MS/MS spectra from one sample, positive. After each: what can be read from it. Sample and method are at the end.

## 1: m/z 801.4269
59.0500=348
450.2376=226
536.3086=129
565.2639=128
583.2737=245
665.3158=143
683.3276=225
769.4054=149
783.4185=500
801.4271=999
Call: Neutral losses: H2O to 783.4185. Eluted at 11.2 min.

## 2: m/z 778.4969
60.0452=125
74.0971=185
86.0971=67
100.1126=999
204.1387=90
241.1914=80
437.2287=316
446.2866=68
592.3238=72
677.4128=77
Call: Small ions: 100.1126 C6H14N+, 86.0971 C5H12N+, 74.0971 C4H12N+. Eluted at 11.3 min.

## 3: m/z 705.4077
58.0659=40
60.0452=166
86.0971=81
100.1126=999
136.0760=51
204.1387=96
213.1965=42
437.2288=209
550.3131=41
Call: Small ions: 136.0760 C8H10NO+, 100.1126 C6H14N+, 86.0971 C5H12N+. Eluted at 11.3 min.

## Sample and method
Acquired on: Q Exactive HF
Preparation in this study: Methanol extract or standards injected on Kinetex C18 micro-flow column (150x1 mm) with water/acetonitrile 0.1% formic acid gradient; post-column ammonium acetate make-up and chymotrypsin infusion; Q Exactive HF, positive mode.
Run type: standard
Material: PAINS compound standards
Study: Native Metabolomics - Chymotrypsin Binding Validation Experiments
